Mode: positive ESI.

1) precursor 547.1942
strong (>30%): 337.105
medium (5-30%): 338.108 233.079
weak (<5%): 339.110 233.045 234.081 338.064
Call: Ranked ion formulas (unconfirmed): C26H31N2O11+, score 0.09. Retention time: 304 s.

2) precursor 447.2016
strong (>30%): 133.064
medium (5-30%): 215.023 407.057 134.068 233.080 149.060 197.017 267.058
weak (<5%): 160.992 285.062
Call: Ion C24H31O8+, likely [M+H]+ of C24H30O8; structure open. This scan alone may not settle the call. Retention time: 308 s.

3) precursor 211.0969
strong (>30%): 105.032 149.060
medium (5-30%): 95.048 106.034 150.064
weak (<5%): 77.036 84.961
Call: [M+H]+ of C11H14O4, probably 2-(2-Hydroxyethoxy)ethyl benzoate, O=C(OCCOCCO)c1ccccc1. Retention time: 341 s.
Structure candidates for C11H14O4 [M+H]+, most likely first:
2-(2-Hydroxyethoxy)ethyl benzoate, O=C(OCCOCCO)c1ccccc1 (0.74)
other (0.26)

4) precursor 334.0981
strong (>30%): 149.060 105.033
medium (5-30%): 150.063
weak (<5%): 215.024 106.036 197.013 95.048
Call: Not annotated. Retention time: 271 s.

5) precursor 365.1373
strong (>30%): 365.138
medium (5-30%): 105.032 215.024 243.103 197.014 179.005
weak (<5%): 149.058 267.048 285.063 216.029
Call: Best ion formula, uncertain: C20H22NaO5+. This scan alone may not settle the call. Retention time: 315 s.

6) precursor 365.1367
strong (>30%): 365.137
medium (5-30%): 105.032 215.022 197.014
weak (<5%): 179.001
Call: Best ion formula, uncertain: C20H22NaO5+. This scan alone may not settle the call. Retention time: 284 s.

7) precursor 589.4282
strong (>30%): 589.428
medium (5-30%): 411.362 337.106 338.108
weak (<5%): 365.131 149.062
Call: Best ion formula, uncertain: C30H62NaO9+. Another ion of the same compound would help confirm this. Retention time: 480 s.

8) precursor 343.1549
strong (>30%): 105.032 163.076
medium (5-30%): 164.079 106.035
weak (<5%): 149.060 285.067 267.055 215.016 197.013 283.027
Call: Tentatively Di(propylene glycol) dibenzoate, CC(COCC(C)OC(=O)c1ccccc1)OC(=O)c1ccccc1 (C20H22O5, [M+H]+). Retention time: 428 s.
Structure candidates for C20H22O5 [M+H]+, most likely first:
Di(propylene glycol) dibenzoate, CC(COCC(C)OC(=O)c1ccccc1)OC(=O)c1ccccc1 (0.61)
2-(2-benzoyloxypropoxy)propyl benzoate, CC(COC(=O)c1ccccc1)OCC(C)OC(=O)c1ccccc1 (0.11)
3-(3-benzoyloxypropoxy)propyl benzoate, O=C(OCCCOCCCOC(=O)c1ccccc1)c1ccccc1 (0.10)
2-(1-benzoyloxypropan-2-yloxy)propyl benzoate, CC(COC(=O)c1ccccc1)OC(C)COC(=O)c1ccccc1 (0.09)
other (0.09)

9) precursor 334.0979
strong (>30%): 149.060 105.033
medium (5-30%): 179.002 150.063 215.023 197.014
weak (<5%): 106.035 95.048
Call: Unassigned. Retention time: 460 s.

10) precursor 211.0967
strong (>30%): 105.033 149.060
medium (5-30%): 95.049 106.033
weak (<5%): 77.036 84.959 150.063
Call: Fragment formulas: 149.060 C9H9O2+, 105.033 C7H5O+, 95.049 C6H7O+. [M+H]+ of C11H14O4, probably 2-(2-Hydroxyethoxy)ethyl benzoate, O=C(OCCOCCO)c1ccccc1. Retention time: 276 s.
Structure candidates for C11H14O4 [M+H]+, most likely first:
2-(2-Hydroxyethoxy)ethyl benzoate, O=C(OCCOCCO)c1ccccc1 (0.75)
other (0.25)

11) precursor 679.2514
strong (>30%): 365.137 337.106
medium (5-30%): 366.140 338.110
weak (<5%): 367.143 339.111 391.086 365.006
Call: Ion C38H40NaO10+, likely [2M+Na]+ of C19H20O5; structure open. Another ion of the same compound would help confirm this. Retention time: 390 s.

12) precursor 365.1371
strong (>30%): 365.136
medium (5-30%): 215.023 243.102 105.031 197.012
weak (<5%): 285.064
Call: Best ion formula, uncertain: C20H22NaO5+. Retention time: 423 s.

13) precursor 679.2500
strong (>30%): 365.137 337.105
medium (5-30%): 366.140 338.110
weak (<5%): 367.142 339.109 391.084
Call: Ranked ion formulas (unconfirmed): C29H43O18+, score 0.09. Retention time: 358 s.

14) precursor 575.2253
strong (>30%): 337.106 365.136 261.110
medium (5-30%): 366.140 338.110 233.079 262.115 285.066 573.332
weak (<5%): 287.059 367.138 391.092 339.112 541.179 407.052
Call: Ion C31H36NaO9+, likely [M+Na]+ of C31H36O9; structure open. Retention time: 281 s.

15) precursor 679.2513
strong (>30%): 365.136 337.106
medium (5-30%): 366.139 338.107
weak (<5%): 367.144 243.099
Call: Ranked ion formulas (unconfirmed): C40H39O10+, score 0.13. Retention time: 491 s.

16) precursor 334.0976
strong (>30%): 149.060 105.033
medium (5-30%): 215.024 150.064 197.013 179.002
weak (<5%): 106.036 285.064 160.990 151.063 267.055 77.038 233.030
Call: Unknown. Retention time: 427 s.

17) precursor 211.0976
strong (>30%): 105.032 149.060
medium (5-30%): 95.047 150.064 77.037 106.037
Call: Fragment formulas: 149.060 C9H9O2+, 105.032 C7H5O+, 77.037 C6H5+. [M+H]+ of C11H14O4, probably 2-(2-Hydroxyethoxy)ethyl benzoate, O=C(OCCOCCO)c1ccccc1. Class: Benzene and substituted derivatives. Retention time: 405 s.
Structure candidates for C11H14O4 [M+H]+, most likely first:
2-(2-Hydroxyethoxy)ethyl benzoate, O=C(OCCOCCO)c1ccccc1 (0.75)
other (0.25)

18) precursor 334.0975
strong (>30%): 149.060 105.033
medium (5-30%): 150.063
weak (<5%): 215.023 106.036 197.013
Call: No confident match or formula. Retention time: 300 s.

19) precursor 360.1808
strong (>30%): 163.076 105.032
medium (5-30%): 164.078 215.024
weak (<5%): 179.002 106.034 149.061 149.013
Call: Tentatively Di(propylene glycol) dibenzoate, CC(COCC(C)OC(=O)c1ccccc1)OC(=O)c1ccccc1 (C20H22O5, [M+NH4]+). Class: Benzene and substituted derivatives. Retention time: 328 s.
Structure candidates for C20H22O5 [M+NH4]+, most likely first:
Di(propylene glycol) dibenzoate, CC(COCC(C)OC(=O)c1ccccc1)OC(=O)c1ccccc1 (0.63)
2-(2-benzoyloxypropoxy)propyl benzoate, CC(COC(=O)c1ccccc1)OCC(C)OC(=O)c1ccccc1 (0.14)
2-(1-benzoyloxypropan-2-yloxy)propyl benzoate, CC(COC(=O)c1ccccc1)OC(C)COC(=O)c1ccccc1 (0.06)
3-(3-benzoyloxypropoxy)propyl benzoate, O=C(OCCCOCCCOC(=O)c1ccccc1)c1ccccc1 (0.04)
other (0.13)

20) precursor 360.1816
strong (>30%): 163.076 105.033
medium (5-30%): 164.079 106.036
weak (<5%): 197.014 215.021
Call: Tentatively Di(propylene glycol) dibenzoate, CC(COCC(C)OC(=O)c1ccccc1)OC(=O)c1ccccc1 (C20H22O5, [M+NH4]+). Retention time: 296 s.
Structure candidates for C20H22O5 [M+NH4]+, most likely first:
Di(propylene glycol) dibenzoate, CC(COCC(C)OC(=O)c1ccccc1)OC(=O)c1ccccc1 (0.63)
2-(2-benzoyloxypropoxy)propyl benzoate, CC(COC(=O)c1ccccc1)OCC(C)OC(=O)c1ccccc1 (0.14)
2-(1-benzoyloxypropan-2-yloxy)propyl benzoate, CC(COC(=O)c1ccccc1)OC(C)COC(=O)c1ccccc1 (0.06)
3-(3-benzoyloxypropoxy)propyl benzoate, O=C(OCCCOCCCOC(=O)c1ccccc1)c1ccccc1 (0.04)
other (0.13)

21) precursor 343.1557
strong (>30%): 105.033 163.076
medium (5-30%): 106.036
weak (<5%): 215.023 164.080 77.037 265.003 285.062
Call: Peaks explained: 163.076 C10H11O2+, 105.033 C7H5O+. Tentatively Di(propylene glycol) dibenzoate, CC(COCC(C)OC(=O)c1ccccc1)OC(=O)c1ccccc1 (C20H22O5, [M+H]+). Class: Benzene and substituted derivatives. Retention time: 492 s.
Structure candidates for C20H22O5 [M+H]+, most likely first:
Di(propylene glycol) dibenzoate, CC(COCC(C)OC(=O)c1ccccc1)OC(=O)c1ccccc1 (0.60)
2-(2-benzoyloxypropoxy)propyl benzoate, CC(COC(=O)c1ccccc1)OCC(C)OC(=O)c1ccccc1 (0.11)
3-(3-benzoyloxypropoxy)propyl benzoate, O=C(OCCCOCCCOC(=O)c1ccccc1)c1ccccc1 (0.10)
2-(1-benzoyloxypropan-2-yloxy)propyl benzoate, CC(COC(=O)c1ccccc1)OC(C)COC(=O)c1ccccc1 (0.09)
other (0.10)

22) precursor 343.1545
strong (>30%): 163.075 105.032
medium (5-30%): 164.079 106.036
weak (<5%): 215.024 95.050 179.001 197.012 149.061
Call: Tentatively Di(propylene glycol) dibenzoate, CC(COCC(C)OC(=O)c1ccccc1)OC(=O)c1ccccc1 (C20H22O5, [M+H]+). Class: Benzene and substituted derivatives. Retention time: 297 s.
Structure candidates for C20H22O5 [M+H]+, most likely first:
Di(propylene glycol) dibenzoate, CC(COCC(C)OC(=O)c1ccccc1)OC(=O)c1ccccc1 (0.61)
2-(2-benzoyloxypropoxy)propyl benzoate, CC(COC(=O)c1ccccc1)OCC(C)OC(=O)c1ccccc1 (0.11)
3-(3-benzoyloxypropoxy)propyl benzoate, O=C(OCCCOCCCOC(=O)c1ccccc1)c1ccccc1 (0.10)
2-(1-benzoyloxypropan-2-yloxy)propyl benzoate, CC(COC(=O)c1ccccc1)OC(C)COC(=O)c1ccccc1 (0.09)
other (0.09)

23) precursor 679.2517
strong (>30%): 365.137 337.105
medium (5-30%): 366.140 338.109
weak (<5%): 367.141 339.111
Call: Ranked ion formulas (unconfirmed): C40H39O10+, score 0.21. Retention time: 457 s.

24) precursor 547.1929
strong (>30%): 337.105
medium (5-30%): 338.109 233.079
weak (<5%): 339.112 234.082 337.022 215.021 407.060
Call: Ranked ion formulas (unconfirmed): C26H31N2O11+, score 0.11. Retention time: 273 s.

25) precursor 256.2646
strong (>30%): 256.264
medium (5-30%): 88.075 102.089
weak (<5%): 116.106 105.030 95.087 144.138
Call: [M+H]+ of C16H33NO; probably Palmitamide, CCCCCCCCCCCCCCCC(N)=O or a near isomer. Retention time: 468 s.
Structure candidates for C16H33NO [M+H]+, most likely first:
Palmitamide, CCCCCCCCCCCCCCCC(N)=O (0.76)
other (0.24)

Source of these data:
Instrument: maXis
Study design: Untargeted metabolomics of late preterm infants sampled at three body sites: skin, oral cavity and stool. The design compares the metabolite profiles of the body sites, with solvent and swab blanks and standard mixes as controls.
Run type: blank
Method: C18 RP-UPLC maXis Impact positive mode
